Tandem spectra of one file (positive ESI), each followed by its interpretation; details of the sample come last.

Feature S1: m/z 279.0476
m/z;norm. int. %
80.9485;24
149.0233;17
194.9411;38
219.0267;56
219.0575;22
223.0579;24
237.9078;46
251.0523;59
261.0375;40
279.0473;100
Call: Composition C11H12NaO7+; not identified further. This scan alone may not settle the call. Elutes at 2.4 min.

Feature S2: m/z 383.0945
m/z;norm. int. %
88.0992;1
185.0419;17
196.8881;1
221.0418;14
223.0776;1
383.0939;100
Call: Likely formula C15H20O10 ([M+Na]+, ion C15H20NaO10+). Elutes at 2.4 min.
Candidates for C15H20O10 [M+Na]+, with the chance of each: 12% Benzoic acid + 1O, 2MeO, O-Hex, COc1cc(C(=O)OC2OC(CO)C(O)C(O)C2O)cc(OC)c1O; 8% Glucosyringic acid, COc1cc(C(=O)O)cc(OC)c1OC1OC(CO)C(O)C(O)C1O; 8% COc1cc(C(=O)OC2OC(CO)C(O)C(O)C2O)cc(O)c1OC; 72% other
Peaks: 185.0419: C6H10NaO5+; 221.0418: C9H10NaO5+; 383.0939: C15H20NaO10+ precursor

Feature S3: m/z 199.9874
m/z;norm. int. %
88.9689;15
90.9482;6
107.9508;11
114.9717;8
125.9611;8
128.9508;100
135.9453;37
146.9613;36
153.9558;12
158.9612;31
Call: Reads as inorganic or metal-containing ion. Elutes at 2.5 min.

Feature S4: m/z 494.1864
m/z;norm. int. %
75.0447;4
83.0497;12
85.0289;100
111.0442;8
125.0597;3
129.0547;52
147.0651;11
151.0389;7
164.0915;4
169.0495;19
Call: Tentatively COc1cc(C(=O)O)ccc1OC1OC(CO)C(O)C(O)C1OC1OC(C)C(O)C(O)C1O or a related isomer (C20H28O13, [M+NH4]+). Class: Tannins. Elutes at 2.5 min.
Peaks: 83.0497: C5H7O+; 85.0289: C4H5O2+; 111.0442: C6H7O2+; 129.0547: C6H9O3+; 147.0651: C6H11O4+; 151.0389: C8H7O3+; 169.0495: C8H9O4+

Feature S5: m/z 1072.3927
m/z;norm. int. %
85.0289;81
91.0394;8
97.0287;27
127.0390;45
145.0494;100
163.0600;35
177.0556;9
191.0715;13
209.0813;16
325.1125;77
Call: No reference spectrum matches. No formula scored well. By mass alone: 127.0390 C6H7O3+, 97.0287 C5H5O2+, 91.0394 C3H7O3+, 85.0289 C4H5O2+. Elutes at 2.5 min.

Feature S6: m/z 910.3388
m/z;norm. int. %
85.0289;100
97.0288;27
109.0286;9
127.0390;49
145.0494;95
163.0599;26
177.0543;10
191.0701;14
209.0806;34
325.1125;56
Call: Likely formula C35H56O26 ([M+NH4]+, ion C35H60NO26+). Elutes at 2.6 min.
Peaks: 85.0289: C4H5O2+; 97.0288: C5H5O2+; 109.0286: C6H5O2+; 127.0390: C6H7O3+; 145.0494: C6H9O4+; 163.0599: C6H11O5+; 177.0543: C10H9O3+; 191.0701: C11H11O3+; 209.0806: C11H13O4+; 325.1125: C12H21O10+

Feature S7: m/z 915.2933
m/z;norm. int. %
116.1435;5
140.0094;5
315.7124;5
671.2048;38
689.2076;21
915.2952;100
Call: Tentative composition C35H56NaO26+. This ion alone may not settle the call. Elutes at 2.6 min.
Peaks: 671.2048: C26H39O20+; 915.2952: C35H56NaO26+ precursor

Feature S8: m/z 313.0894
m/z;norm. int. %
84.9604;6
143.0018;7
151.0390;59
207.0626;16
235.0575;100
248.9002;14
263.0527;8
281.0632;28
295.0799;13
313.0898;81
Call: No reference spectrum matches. Tentative formulas, best first: C12H18NaO8+ (57% of fragment height); C18H17O3S+ (48% of fragment height). The first would be C12H18O8 as [M+Na]+. Assuming C12H18NaO8+: fragments: 295.0799 C12H16NaO7+, 281.0632 C11H14NaO7+, 235.0575 C10H12NaO5+, 207.0626 C9H12NaO4+, 151.0390 C8H7O3+. Precursor loses H2O to 295.0799, CH4O to 281.0632. Elutes at 2.6 min.

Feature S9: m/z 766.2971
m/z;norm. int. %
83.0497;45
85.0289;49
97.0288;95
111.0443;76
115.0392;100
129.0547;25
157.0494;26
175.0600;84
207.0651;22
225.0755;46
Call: Likely formula C29H48O22 ([M+NH4]+, ion C29H52NO22+). Elutes at 2.6 min.
Peaks: 83.0497: C5H7O+; 85.0289: C4H5O2+; 97.0288: C5H5O2+; 111.0443: C6H7O2+; 115.0392: C5H7O3+; 129.0547: C6H9O3+; 157.0494: C7H9O4+; 175.0600: C7H11O5+; 207.0651: C11H11O4+; 225.0755: C11H13O5+

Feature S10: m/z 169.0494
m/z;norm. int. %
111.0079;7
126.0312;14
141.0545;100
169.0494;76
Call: [M+H]+ of C8H8O4; best candidate, uncertain: 2,6-Dimethoxyquinone, COC1=CC(=O)C=C(OC)C1=O. Elutes at 2.6 min.
Candidates for C8H8O4 [M+H]+, with the chance of each: 52% 2,6-Dimethoxyquinone, COC1=CC(=O)C=C(OC)C1=O; 7% 3-methoxy-6-methylcyclohex-5-ene-1,2,4-trione, COC1C(=O)C=C(C)C(=O)C1=O; 41% other
Peaks: 111.0079: C5H3O3+; 126.0312: C6H6O3+•; 141.0545: C7H9O3+; 169.0494: C8H9O4+ precursor

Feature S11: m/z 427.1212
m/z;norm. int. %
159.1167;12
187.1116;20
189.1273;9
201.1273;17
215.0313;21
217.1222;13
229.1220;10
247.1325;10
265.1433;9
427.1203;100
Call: Tentatively Theviridoside, COC(=O)C1=COC(OC2OC(CO)C(O)C(O)C2O)C2C(CO)=CCC12O or a related isomer (C17H24O11, [M+Na]+). Elutes at 2.7 min.
Candidates for C17H24O11 [M+Na]+, with the chance of each: 20% Theviridoside, COC(=O)C1=COC(OC2OC(CO)C(O)C(O)C2O)C2C(CO)=CCC12O; 6% hastatoside, COC(=O)C1=COC(OC2OC(CO)C(O)C(O)C2O)C2C(C)CC(=O)C12O; 6% gardenoside, COC(=O)C1=COC(OC2OC(CO)C(O)C(O)C2O)C2C1C=CC2(O)CO; 5% COC(=O)C1=COC(OC2OC(CO)C(O)C(O)C2O)C2C1(O)CC1OC12C; 63% other
Peaks: 159.1167: C12H15+; 187.1116: C13H15O+; 189.1273: C13H17O+; 201.1273: C14H17O+; 215.0313: C10H8NaO4+; 217.1222: C14H17O2+; 229.1220: C15H17O2+; 247.1325: C15H19O3+; 265.1433: C15H21O4+; 427.1203: C17H24NaO11+ precursor

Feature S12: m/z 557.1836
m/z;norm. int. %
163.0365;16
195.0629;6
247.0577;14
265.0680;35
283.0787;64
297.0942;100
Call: Tentative composition C23H34NaO14+. Elutes at 2.7 min.
Peaks: 163.0365: C7H8NaO3+; 195.0629: C8H12NaO4+; 247.0577: C11H12NaO5+; 265.0680: C11H14NaO6+; 283.0787: C11H16NaO7+; 297.0942: C12H18NaO7+

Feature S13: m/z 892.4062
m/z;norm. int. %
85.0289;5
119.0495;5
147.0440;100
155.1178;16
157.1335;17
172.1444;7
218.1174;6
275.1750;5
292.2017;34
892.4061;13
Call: Tentative composition C43H62N3O17+. Elutes at 2.7 min.
Peaks: 85.0289: C4H5O2+; 119.0495: C8H7O+; 147.0440: C9H7O2+; 155.1178: C8H15N2O+; 157.1335: C8H17N2O+; 172.1444: C8H18N3O+; 218.1174: C13H16NO2+; 275.1750: C16H23N2O2+; 292.2017: C16H26N3O2+; 892.4061: C43H62N3O17+ precursor

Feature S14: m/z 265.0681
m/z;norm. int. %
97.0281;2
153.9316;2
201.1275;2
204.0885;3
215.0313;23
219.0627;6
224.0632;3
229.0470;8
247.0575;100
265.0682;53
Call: Tentative composition C11H14NaO6+. Elutes at 2.7 min.
Candidates for C11H14O6 [M+Na]+, with the chance of each: 11% COC(=O)C1=COC(O)C2C(CO)=CCC12O (in silico); 6% COC(=O)C1=COC(O)=C2C(C)(O)CCC12O; 6% COC(=O)C1=COC(O)C2C(C)=CC(O)C12O; 5% COC(=O)C1=COC(O)C2C1C=CC2(O)CO; 72% other
Peaks: 219.0627: C10H12NaO4+; 247.0575: C11H12NaO5+; 265.0682: C11H14NaO6+ precursor

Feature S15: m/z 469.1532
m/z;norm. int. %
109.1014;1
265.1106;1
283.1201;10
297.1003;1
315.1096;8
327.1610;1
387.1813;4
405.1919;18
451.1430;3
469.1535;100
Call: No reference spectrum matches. Tentative formulas, best first: C23H25N4O5S+ (96% of fragment height). Precursor loses H2O to 451.1430. Elutes at 2.8 min.

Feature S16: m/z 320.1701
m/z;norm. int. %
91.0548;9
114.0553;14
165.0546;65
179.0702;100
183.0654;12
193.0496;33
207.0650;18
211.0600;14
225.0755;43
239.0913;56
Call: Tentative composition C14H26NO7+. This ion alone may not settle the call. Elutes at 2.8 min.
Peaks: 91.0548: C7H7+; 165.0546: C9H9O3+; 207.0650: C11H11O4+; 225.0755: C11H13O5+; 239.0913: C12H15O5+

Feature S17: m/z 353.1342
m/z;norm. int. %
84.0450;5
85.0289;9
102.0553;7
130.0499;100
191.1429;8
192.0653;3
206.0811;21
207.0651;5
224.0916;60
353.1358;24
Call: Tentative composition C16H21N2O7+. This scan alone may not settle the call. Elutes at 2.8 min.
Peaks: 84.0450: C4H6NO+; 85.0289: C4H5O2+; 102.0553: C4H8NO2+; 130.0499: C5H8NO3+; 191.1429: C13H19O+; 206.0811: C11H12NO3+; 207.0651: C11H11O4+; 224.0916: C11H14NO4+; 353.1358: C16H21N2O7+ precursor

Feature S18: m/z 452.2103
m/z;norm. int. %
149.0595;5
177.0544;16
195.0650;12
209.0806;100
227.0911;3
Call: Tentatively 7-O-Ethylmorroniside, CCOC1CC2C(C(=O)OC)=COC(OC3OC(CO)C(O)C(O)C3O)C2C(C)O1 or a related isomer (C19H30O11, [M+NH4]+). Class: Prenol lipids. Elutes at 2.8 min.
Candidates for C19H30O11 [M+NH4]+, with the chance of each: 36% 7-O-Ethylmorroniside, CCOC1CC2C(C(=O)OC)=COC(OC3OC(CO)C(O)C(O)C3O)C2C(C)O1; 4% Secologanin dimethyl acetal, C=CC1C(OC2OC(CO)C(O)C(O)C2O)OC=C(C(=O)OC)C1CC(OC)OC; 4% CCOC1CC(C)(O)C2C(OC3OC(CO)C(O)C(O)C3O)OC=C(C(=O)OC)C12 (in silico); 3% CCOC1(C)CC(O)C2C(C(=O)OC)=COC(OC3OC(CO)C(O)C(O)C3O)C21 (in silico); 53% other
Peaks: 149.0595: C9H9O2+; 177.0544: C10H9O3+; 195.0650: C10H11O4+; 209.0806: C11H13O4+

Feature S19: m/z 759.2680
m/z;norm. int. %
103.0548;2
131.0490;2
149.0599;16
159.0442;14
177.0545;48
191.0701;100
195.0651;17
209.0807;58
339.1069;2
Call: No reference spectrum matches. Tentative formulas, best first: C34H47O19+ (88% of fragment height). Elutes at 2.9 min.

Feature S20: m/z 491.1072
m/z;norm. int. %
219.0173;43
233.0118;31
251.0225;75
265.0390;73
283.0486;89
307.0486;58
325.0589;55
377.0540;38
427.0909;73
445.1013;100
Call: Reads as metal adduct ion. Elutes at 2.9 min.

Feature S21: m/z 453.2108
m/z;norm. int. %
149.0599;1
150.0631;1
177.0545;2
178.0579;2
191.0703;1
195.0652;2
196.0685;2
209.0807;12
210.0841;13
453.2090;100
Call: Tentative composition C21H34NaO9+. This ion alone may not settle the call. Elutes at 2.9 min.

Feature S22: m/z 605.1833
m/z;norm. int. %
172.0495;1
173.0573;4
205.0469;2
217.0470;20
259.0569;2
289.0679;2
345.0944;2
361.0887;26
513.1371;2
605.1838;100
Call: Likely formula C27H34O14 ([M+Na]+, ion C27H34NaO14+). Elutes at 2.9 min.
Peaks: 173.0573: C9H10NaO2+; 205.0469: C9H10NaO4+; 217.0470: C10H10NaO4+; 289.0679: C13H14NaO6+; 345.0944: C16H18NaO7+; 361.0887: C16H18NaO8+; 513.1371: C24H26NaO11+; 605.1838: C27H34NaO14+ precursor

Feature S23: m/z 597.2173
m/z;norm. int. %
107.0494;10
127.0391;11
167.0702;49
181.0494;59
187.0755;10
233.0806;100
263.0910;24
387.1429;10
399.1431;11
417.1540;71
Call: Tentatively COc1cc(C(=O)C2COC(c3cc(OC)c(OC4OC(CO)C(O)C(O)C4O)c(OC)c3)C2CO)cc(OC)c1O or a related isomer (C28H36O14, [M+H]+). Class: Lignan glycosides. Elutes at 2.9 min.
Peaks: 107.0494: C7H7O+; 127.0391: C6H7O3+; 167.0702: C9H11O3+; 181.0494: C9H9O4+; 187.0755: C12H11O2+; 233.0806: C13H13O4+; 263.0910: C14H15O5+; 399.1431: C22H23O7+; 417.1540: C22H25O8+

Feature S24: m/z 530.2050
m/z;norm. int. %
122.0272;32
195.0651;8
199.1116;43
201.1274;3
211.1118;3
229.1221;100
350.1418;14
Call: Likely formula C24H35NO10S ([M+H]+, ion C24H36NO10S+). Class: Organooxygen compounds. Elutes at 2.9 min.
Peaks: 122.0272: C3H8NO2S+; 195.0651: C10H11O4+; 199.1116: C14H15O+; 229.1221: C15H17O2+; 350.1418: C18H24NO4S+

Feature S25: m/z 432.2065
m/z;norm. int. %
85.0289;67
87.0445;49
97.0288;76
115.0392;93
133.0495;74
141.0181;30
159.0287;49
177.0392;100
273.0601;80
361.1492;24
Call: Likely formula C16H30O12 ([M+NH4]+, ion C16H34NO12+). Elutes at 2.9 min.
Peaks: 85.0289: C4H5O2+; 87.0445: C4H7O2+; 97.0288: C5H5O2+; 115.0392: C5H7O3+; 133.0495: C5H9O4+; 141.0181: C6H5O4+; 159.0287: C6H7O5+; 177.0392: C6H9O6+; 361.1492: C16H25O9+

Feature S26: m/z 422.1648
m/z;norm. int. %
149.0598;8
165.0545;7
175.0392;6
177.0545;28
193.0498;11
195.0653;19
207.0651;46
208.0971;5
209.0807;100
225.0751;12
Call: Tentatively Feretoside, COC(=O)C1=COC(OC2OC(CO)C(O)C(O)C2O)C2C(CO)=CC(O)C12 or a related isomer (C17H24O11, [M+NH4]+). Elutes at 2.9 min.
Candidates for C17H24O11 [M+NH4]+, with the chance of each: 55% Feretoside, COC(=O)C1=COC(OC2OC(CO)C(O)C(O)C2O)C2C(CO)=CC(O)C12; 11% gardenoside, COC(=O)C1=COC(OC2OC(CO)C(O)C(O)C2O)C2C1C=CC2(O)CO; 5% COC(=O)C1=COC(OC2OC(CO)C(O)C(O)C2O)C2C1(O)CC1OC12C; 5% 5,9-epi-7,8-didehydropenstemoside, COC(=O)C1=COC(OC2OC(CO)C(O)C(O)C2O)C2C(C)=CC(O)C12O; 24% other
Peaks: 149.0598: C9H9O2+; 165.0545: C9H9O3+; 175.0392: C10H7O3+; 177.0545: C10H9O3+; 193.0498: C10H9O4+; 195.0653: C10H11O4+; 207.0651: C11H11O4+; 208.0971: C11H14NO3+; 209.0807: C11H13O4+

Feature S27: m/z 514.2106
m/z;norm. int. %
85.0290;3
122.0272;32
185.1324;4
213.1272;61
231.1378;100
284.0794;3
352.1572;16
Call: Likely formula C24H35NO9S ([M+H]+, ion C24H36NO9S+). Elutes at 3.0 min.
Peaks: 122.0272: C3H8NO2S+; 185.1324: C14H17+; 213.1272: C15H17O+; 231.1378: C15H19O2+; 352.1572: C18H26NO4S+

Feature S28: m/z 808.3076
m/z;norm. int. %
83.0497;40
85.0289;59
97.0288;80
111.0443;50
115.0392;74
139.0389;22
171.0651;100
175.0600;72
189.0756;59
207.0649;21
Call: Tentative composition C31H54NO23+. Elutes at 3.0 min.
Peaks: 83.0497: C5H7O+; 85.0289: C4H5O2+; 97.0288: C5H5O2+; 111.0443: C6H7O2+; 115.0392: C5H7O3+; 139.0389: C7H7O3+; 171.0651: C8H11O4+; 175.0600: C7H11O5+; 189.0756: C8H13O5+; 207.0649: C11H11O4+

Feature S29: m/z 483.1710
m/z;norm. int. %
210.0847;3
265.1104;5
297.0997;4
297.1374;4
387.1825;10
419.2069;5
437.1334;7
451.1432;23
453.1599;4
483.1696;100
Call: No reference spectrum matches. No formula scored well. Elutes at 3.0 min.

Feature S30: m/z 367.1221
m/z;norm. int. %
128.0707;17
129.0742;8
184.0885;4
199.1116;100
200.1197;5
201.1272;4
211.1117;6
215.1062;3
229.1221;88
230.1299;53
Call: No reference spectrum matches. Tentative formulas, best first: C19H19N4O2S+ (89% of fragment height). The first would be C19H18N4O2S as [M+H]+. Assuming C19H19N4O2S+: assigned ions: 230.1299 C13H16N3O+, 229.1221 C15H17O2+, 211.1117 C15H15O+, 199.1116 C14H15O+, 128.0707 C6H10NO2+. Elutes at 3.0 min.

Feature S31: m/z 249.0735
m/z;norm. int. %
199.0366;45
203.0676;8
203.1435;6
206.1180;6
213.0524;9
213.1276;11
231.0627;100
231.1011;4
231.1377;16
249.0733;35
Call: [M+Na]+ of C11H14O5; best candidate, uncertain: Genipin, COC(=O)C1=COC(O)C2C(CO)=CCC12. Class: Prenol lipids. Elutes at 3.0 min.
Candidates for C11H14O5 [M+Na]+, with the chance of each: 56% Genipin, COC(=O)C1=COC(O)C2C(CO)=CCC12; 7% COC(=O)C1=C2CCC(C)=C2C(O)OC1O; 37% other
Peaks: 203.0676: C10H12NaO3+; 231.0627: C11H12NaO4+; 249.0733: C11H14NaO5+ precursor

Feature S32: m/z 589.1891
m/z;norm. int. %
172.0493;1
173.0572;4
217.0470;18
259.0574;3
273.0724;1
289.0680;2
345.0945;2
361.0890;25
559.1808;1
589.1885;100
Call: Likely formula C27H34O13 ([M+Na]+, ion C27H34NaO13+). Elutes at 3.0 min.
Peaks: 173.0572: C9H10NaO2+; 217.0470: C10H10NaO4+; 259.0574: C12H12NaO5+; 289.0680: C13H14NaO6+; 345.0945: C16H18NaO7+; 361.0890: C16H18NaO8+; 559.1808: C26H32NaO12+; 589.1885: C27H34NaO13+ precursor

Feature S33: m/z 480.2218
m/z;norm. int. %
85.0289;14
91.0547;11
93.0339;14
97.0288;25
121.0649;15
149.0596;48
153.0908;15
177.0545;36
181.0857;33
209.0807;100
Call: Tentative composition C24H34NO9+. Elutes at 3.1 min.
Peaks: 85.0289: C4H5O2+; 91.0547: C7H7+; 93.0339: C6H5O+; 97.0288: C5H5O2+; 121.0649: C8H9O+; 149.0596: C9H9O2+; 153.0908: C9H13O2+; 177.0545: C10H9O3+; 181.0857: C10H13O3+; 209.0807: C11H13O4+

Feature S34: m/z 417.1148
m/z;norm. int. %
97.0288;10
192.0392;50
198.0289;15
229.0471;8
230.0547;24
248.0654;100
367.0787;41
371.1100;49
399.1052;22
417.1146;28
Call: Likely formula C19H22O9 ([M+Na]+, ion C19H22NaO9+). Elutes at 3.1 min.
Peaks: 97.0288: C5H5O2+; 192.0392: C8H9NaO4+•; 198.0289: C10H7NaO3+•; 229.0471: C11H10NaO4+; 230.0547: C11H11NaO4+•; 248.0654: C11H13NaO5+•; 371.1100: C18H20NaO7+; 399.1052: C19H20NaO8+; 417.1146: C19H22NaO9+ precursor

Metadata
Organism or sample type: Stachytarpheta cayennensis
Acquired on: Q Exactive
Sample metadata: latitude and longitude as deposited: 21.64 N, 158.06 W; method: C18 reverse phase, positive mode, Q Exactive; extract: methanol-water (4:1); material: plant
Project: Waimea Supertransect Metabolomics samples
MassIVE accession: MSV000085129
